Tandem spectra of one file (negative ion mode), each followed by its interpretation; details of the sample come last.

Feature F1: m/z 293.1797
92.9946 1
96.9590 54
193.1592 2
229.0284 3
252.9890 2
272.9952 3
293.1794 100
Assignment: Likely formula C14H30O4S ([M-H]-, ion C14H29O4S-). RT 6.9 min.

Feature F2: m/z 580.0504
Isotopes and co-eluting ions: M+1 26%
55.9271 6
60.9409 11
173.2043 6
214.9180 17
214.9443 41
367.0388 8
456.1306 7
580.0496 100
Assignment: Reads as inorganic or metal-containing ion. RT 6.6 min.

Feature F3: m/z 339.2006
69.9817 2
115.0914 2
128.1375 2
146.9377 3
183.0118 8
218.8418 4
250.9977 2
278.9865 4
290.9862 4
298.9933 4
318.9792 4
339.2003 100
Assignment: Likely formula C19H32O3S ([M-H]-, ion C19H31O3S-). RT 6.3 min.

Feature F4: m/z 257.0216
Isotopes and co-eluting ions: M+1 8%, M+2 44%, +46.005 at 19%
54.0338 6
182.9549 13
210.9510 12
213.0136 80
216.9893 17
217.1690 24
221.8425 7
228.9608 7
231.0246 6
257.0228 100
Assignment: Likely nickel adduct ion: NiC6H16N2O3Cl-. A better scan would help confirm this. RT 5.8 min.

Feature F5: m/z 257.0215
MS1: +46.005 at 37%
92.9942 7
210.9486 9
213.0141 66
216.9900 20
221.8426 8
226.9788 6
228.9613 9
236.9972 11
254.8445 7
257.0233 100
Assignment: Likely nickel adduct ion: NiC6H16N2O3Cl-. A better scan would help confirm this. RT 6.5 min.

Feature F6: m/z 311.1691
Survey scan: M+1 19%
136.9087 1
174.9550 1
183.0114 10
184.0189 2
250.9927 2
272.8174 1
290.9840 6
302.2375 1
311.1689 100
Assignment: Likely formula C17H28O3S ([M-H]-, ion C17H27O3S-). RT 5.8 min.

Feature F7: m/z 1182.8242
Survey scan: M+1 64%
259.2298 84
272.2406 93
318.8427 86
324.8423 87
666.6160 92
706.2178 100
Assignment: Tentative composition C62H108N11O11-. This ion alone may not settle the call. Much of the strong signal is not assigned to this ion. RT 6.1 min.

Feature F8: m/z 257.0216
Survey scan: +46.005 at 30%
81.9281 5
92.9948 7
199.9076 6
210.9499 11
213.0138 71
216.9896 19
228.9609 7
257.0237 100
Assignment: Likely nickel adduct ion: NiC6H16N2O3Cl-. RT 6.9 min.

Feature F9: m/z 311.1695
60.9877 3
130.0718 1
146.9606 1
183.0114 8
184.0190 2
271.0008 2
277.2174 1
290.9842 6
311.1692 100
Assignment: Likely formula C17H28O3S ([M-H]-, ion C17H27O3S-). RT 6.2 min.

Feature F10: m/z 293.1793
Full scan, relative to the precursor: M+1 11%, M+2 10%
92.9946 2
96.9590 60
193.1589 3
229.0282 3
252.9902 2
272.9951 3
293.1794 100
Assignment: Likely formula C14H30O4S ([M-H]-, ion C14H29O4S-). RT 6.4 min.

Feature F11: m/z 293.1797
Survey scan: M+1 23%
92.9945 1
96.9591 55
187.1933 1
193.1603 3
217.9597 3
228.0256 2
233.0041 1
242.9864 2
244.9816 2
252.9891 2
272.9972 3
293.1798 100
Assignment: Likely formula C14H30O4S ([M-H]-, ion C14H29O4S-). RT 6.2 min.

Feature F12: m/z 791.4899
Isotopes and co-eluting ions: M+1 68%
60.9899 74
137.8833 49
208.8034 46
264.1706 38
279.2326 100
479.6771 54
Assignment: Tentative composition C44H72O10P-. A better scan would help confirm this. Much of the strong signal is not assigned to this ion. RT 7.2 min.

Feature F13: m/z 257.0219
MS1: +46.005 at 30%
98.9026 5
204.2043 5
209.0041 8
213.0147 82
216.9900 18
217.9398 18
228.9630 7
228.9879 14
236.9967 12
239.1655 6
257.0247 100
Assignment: Likely nickel adduct ion: NiC6H16N2O3Cl-. A better scan would help confirm this. RT 7.3 min.

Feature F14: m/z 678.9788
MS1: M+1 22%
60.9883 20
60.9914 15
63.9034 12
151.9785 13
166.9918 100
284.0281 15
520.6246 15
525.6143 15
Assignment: Reads as inorganic or metal-containing ion. A better scan would help confirm this. RT 7.0 min.

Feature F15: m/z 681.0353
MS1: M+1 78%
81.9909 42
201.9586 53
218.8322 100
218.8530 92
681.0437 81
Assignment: Reads as inorganic or metal-containing ion. RT 7.3 min.

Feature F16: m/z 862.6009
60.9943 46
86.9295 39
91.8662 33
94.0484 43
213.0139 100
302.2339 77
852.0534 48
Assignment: Tentative composition C49H85NO9P-. A better scan would help confirm this. The spectrum may be mixed. RT 6.6 min.

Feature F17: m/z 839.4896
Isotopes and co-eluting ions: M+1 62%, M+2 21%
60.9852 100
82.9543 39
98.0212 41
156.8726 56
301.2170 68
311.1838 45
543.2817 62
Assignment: The ion is C48H72O10P-. A better scan would help confirm this. RT 6.9 min.

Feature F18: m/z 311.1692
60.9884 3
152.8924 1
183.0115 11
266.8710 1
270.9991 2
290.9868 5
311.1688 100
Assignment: Likely formula C17H28O3S ([M-H]-, ion C17H27O3S-). RT 6.4 min.

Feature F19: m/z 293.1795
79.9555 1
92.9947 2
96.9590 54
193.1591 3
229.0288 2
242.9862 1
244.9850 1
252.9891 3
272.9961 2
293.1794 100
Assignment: Likely formula C14H30O4S ([M-H]-, ion C14H29O4S-). RT 7.1 min.

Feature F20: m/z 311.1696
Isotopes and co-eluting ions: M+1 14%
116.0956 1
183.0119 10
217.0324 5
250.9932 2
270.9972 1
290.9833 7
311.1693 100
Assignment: Likely formula C17H28O3S ([M-H]-, ion C17H27O3S-). RT 7.1 min.

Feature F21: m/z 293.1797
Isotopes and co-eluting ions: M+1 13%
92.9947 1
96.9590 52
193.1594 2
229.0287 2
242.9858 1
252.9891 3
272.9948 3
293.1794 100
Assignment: Likely formula C14H30O4S ([M-H]-, ion C14H29O4S-). RT 6.7 min.

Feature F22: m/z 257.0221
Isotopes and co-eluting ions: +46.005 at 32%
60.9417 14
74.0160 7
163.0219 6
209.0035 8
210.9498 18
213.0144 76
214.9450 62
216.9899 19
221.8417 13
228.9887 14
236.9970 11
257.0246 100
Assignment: Likely nickel adduct ion: NiC6H16N2O3Cl-. A better scan would help confirm this. RT 6.2 min.

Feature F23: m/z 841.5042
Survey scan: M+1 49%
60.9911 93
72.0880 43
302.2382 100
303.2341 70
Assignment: Likely formula C48H75O10P ([M-H]-, ion C48H74O10P-). Likely class: Glycerophospholipids. A better scan would help confirm this. RT 7.3 min.
Peaks: 303.2341 C20H31O2-

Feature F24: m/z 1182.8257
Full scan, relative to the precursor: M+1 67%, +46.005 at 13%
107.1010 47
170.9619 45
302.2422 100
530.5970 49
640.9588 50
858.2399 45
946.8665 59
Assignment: Tentative composition C62H108N11O11-. This ion alone may not settle the call. Much of the strong signal is not assigned to this ion. RT 6.7 min.

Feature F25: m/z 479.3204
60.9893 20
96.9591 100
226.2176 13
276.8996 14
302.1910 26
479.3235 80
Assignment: Tentative composition C28H47O4S-. RT 6.7 min.

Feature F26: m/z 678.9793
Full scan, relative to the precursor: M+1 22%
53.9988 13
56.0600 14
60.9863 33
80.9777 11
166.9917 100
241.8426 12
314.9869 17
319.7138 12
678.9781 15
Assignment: Reads as inorganic or metal-containing ion. A better scan would help confirm this. RT 7.2 min.

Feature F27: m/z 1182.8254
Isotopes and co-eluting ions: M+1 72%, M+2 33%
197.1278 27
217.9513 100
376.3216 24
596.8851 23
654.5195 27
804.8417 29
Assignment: Tentative composition C62H108N11O11-. This ion alone may not settle the call. Much of the strong signal is not assigned to this ion. RT 5.8 min.

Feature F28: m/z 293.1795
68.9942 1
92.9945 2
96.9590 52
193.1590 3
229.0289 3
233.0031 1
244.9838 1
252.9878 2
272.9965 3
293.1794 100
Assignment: Likely formula C14H30O4S ([M-H]-, ion C14H29O4S-). RT 5.8 min.

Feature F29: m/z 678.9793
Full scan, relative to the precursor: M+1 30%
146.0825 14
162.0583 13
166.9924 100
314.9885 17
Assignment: Reads as inorganic or metal-containing ion. A better scan would help confirm this. RT 6.7 min.

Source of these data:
Organism: Mus musculus
MS platform: Thermo Q Exactive HF-X Orbitrap
Strain: C57BL/6J
Extract: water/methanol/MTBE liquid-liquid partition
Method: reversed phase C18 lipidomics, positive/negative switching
Genotype: wild type
Material: liver
Sample metadata: experimental factor(s): p53 +/+
Data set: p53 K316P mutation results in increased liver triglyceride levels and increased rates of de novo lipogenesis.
